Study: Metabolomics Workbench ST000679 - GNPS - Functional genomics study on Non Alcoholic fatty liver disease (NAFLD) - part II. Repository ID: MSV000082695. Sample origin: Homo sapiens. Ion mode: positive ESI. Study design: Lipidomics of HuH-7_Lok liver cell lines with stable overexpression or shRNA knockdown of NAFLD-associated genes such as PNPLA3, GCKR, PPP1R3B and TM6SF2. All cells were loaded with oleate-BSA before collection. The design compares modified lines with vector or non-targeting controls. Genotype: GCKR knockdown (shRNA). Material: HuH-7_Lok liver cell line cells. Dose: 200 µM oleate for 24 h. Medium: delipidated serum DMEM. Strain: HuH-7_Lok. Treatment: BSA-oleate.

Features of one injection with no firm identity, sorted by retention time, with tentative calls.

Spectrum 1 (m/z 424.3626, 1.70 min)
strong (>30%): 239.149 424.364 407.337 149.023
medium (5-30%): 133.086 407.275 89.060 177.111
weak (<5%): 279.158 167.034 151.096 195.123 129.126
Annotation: Tentatively Laureth-5, CCCCCCCCCCCCOCCOCCOCCOCCOCCO or a related isomer (C22H46O6, [M+NH4]+). Likely class: Organooxygen compounds.
Assigned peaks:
  239.149 C10H23O6+
  407.337 C22H47O6+
  424.364 C22H50NO6+ (precursor)
Chance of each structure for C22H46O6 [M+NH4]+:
  Laureth-5, CCCCCCCCCCCCOCCOCCOCCOCCOCCO 0.67
  CCCCCCC(C)CCCCOCCOCCOCCOCCOCCO 0.05
  CCCCCCCCCC(C)COCCOCCOCCOCCOCCO 0.04
  CCCCCCCCCCC(C)OCCOCCOCCOCCOCCO 0.04
  something else 0.20

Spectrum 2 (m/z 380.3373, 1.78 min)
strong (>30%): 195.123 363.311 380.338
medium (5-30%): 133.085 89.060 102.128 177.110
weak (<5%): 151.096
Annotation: Likely 3,6,9,12-Tetraoxatetracosan-1-ol, CCCCCCCCCCCCOCCOCCOCCOCCO or a close isomer (C20H42O5, [M+NH4]+). Likely class: Organooxygen compounds.
Assigned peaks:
  195.123 C8H19O5+
  363.311 C20H43O5+
  380.338 C20H46NO5+ (precursor)
Chance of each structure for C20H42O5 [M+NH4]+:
  3,6,9,12-Tetraoxatetracosan-1-ol, CCCCCCCCCCCCOCCOCCOCCOCCO 0.79
  2-[2-[2-[2-(3-methylundecoxy)ethoxy]ethoxy]ethoxy]ethanol, CCCCCCCCC(C)CCOCCOCCOCCOCCO 0.04
  something else 0.17

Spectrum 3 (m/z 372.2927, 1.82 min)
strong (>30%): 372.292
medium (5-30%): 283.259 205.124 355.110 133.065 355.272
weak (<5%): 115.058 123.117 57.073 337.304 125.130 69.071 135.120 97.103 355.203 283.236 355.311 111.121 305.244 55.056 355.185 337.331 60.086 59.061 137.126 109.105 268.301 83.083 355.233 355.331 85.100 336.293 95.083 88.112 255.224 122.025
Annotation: Best ion formula, uncertain: C21H42NO2S+. This spectrum alone may not be enough to confirm it.

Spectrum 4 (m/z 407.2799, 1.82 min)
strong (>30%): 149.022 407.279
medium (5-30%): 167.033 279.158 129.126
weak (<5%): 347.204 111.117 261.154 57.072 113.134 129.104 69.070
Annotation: Likely formula C24H38O5 ([M+H]+, ion C24H39O5+). Likely class: Benzene and substituted derivatives.
Assigned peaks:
  129.126 C8H17O+
  149.022 C8H5O3+
  167.033 C8H7O4+
  279.158 C16H23O4+
  407.279 C24H39O5+ (precursor)
Chance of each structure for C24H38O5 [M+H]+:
  CCCCC(CC)COC(=O)c1ccccc1C(=O)OCC(CC)CC(O)CC 0.05
  CCCCCCCCOC(=O)c1ccccc1C(=O)OCCCCCCCCO (in silico) 0.05
  something else 0.90

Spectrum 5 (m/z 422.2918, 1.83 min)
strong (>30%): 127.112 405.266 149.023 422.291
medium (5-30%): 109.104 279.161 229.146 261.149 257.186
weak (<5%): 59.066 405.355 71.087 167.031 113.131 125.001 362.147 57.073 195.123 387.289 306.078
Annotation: Likely formula C24H36O5 ([M+NH4]+, ion C24H40NO5+). Likely class: Benzene and substituted derivatives.
Assigned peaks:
  127.112 C8H15O+
  149.023 C8H5O3+
  229.146 C15H19NO+•
  261.149 C16H21O3+
  279.161 C16H23O4+
  405.266 C24H37O5+
  422.291 C24H40NO5+ (precursor)

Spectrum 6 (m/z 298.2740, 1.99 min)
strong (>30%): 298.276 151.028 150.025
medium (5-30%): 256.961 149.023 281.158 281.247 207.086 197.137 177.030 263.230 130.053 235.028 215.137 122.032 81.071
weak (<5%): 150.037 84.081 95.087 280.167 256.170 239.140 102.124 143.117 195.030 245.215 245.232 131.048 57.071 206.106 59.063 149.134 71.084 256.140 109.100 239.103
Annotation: The ion is C18H36NO2+.

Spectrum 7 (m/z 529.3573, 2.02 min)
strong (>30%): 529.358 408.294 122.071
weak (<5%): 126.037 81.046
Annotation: Likely formula C30H49N4O2S ([M]+, ion C30H49N4O2S+). Likely class: Diazines.
Assigned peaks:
  122.071 C6H8N3+
  126.037 C6H8NS+
  408.294 C24H42NO2S+
  529.358 C30H49N4O2S+ (precursor)
Chance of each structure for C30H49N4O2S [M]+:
  CCCCCCCCC=CCCCCCCCC(=O)OCCc1sc[n+](Cc2cnc(C)nc2N)c1C (in silico) 0.14
  something else 0.86

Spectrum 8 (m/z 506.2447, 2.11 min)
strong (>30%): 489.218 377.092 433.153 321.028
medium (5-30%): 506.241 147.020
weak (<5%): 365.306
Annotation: Likely formula C23H38O7P2 ([M+NH4]+, ion C23H42NO7P2+).
Assigned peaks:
  147.020 C5H8O3P+
  321.028 C11H15O7P2+
  377.092 C15H23O7P2+
  433.153 C19H31O7P2+
  489.218 C23H39O7P2+
  506.241 C23H42NO7P2+ (precursor)
Chance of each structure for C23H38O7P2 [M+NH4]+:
  CC(C)(C)c1cc(C(C)(C)C)c(OP2OCC3(CO2)COP(=O)(O)OC3)c(C(C)(C)C)c1 (in silico) 0.18
  something else 0.82

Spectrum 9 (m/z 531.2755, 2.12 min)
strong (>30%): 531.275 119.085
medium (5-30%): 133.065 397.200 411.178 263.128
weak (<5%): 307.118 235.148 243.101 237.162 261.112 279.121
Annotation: Best ion formula, uncertain: C33H39O6+. This ion alone may not settle the call.
Assigned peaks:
  119.085 C9H11+
  133.065 C9H9O+
  235.148 C18H19+
  263.128 C15H19O4+
  307.118 C16H19O6+
  397.200 C24H29O5+
  411.178 C24H27O6+
  531.275 C33H39O6+ (precursor)

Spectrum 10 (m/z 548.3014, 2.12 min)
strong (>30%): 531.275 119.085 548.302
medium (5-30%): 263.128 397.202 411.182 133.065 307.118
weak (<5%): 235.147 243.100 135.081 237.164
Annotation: Likely formula C33H38O6 ([M+NH4]+, ion C33H42NO6+).
Assigned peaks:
  119.085 C9H11+
  133.065 C9H9O+
  235.147 C18H19+
  263.128 C15H19O4+
  307.118 C16H19O6+
  397.202 C24H29O5+
  411.182 C24H27O6+
  531.275 C33H39O6+
  548.302 C33H42NO6+ (precursor)

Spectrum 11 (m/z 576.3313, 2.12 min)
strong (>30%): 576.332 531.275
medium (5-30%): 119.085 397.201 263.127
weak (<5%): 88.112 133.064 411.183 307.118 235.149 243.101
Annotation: Neutral losses: C2H7N to 531.275. Fragments with one fitting formula: 119.085 C9H11+, 88.112 C5H14N+. Candidate ion formulas, none certain: C35H46NO6+ (score 0.21, explains 98%). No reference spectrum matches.

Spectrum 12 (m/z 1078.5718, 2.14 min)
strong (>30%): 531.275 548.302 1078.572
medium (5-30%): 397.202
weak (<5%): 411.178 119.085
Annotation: Best ion formula, uncertain: C66H80NO12+. This ion alone may not settle the call. Some main peaks are unassigned, so the spectrum may be mixed.

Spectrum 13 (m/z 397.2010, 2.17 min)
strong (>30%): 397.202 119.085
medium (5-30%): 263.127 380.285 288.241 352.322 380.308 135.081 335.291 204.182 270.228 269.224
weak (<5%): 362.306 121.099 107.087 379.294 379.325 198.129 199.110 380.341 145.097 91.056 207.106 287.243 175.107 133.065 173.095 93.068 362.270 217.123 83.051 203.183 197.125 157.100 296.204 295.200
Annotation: Best ion formula, uncertain: C24H29O5+.
Assigned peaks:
  119.085 C9H11+
  133.065 C9H9O+
  135.081 C9H11O+
  173.095 C12H13O+
  199.110 C14H15O+
  263.127 C15H19O4+
  397.202 C24H29O5+ (precursor)

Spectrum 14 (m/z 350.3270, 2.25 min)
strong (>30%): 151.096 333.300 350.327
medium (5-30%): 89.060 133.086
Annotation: Tentatively 2-[2-(2-tridecoxyethoxy)ethoxy]ethanol, CCCCCCCCCCCCCOCCOCCOCCO or a related isomer (C19H40O4, [M+NH4]+). Likely class: Organooxygen compounds.
Assigned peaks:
  151.096 C6H15O4+
  333.300 C19H41O4+
  350.327 C19H44NO4+ (precursor)
Chance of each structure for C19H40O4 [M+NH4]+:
  2-[2-(2-tridecoxyethoxy)ethoxy]ethanol, CCCCCCCCCCCCCOCCOCCOCCO 0.51
  something else 0.49

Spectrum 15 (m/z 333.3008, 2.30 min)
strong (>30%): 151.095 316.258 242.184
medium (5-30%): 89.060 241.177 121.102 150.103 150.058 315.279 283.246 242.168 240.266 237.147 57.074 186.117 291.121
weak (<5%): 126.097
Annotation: Fragments with one fitting formula: 121.102 C9H13+, 89.060 C4H9O2+. Often a marker: 89.060 (polyethylene glycol unit); isomers are possible. No formula scored well. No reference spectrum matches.

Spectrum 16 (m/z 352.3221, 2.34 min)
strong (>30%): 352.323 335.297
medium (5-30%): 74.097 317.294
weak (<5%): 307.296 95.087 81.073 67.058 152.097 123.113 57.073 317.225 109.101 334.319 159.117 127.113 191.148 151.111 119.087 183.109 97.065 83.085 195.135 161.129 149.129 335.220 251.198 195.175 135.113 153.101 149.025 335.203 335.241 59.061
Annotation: Neutral losses: NH3 to 335.297. Fragments with one fitting formula: 74.097 C4H12N+. No formula scored well. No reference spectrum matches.
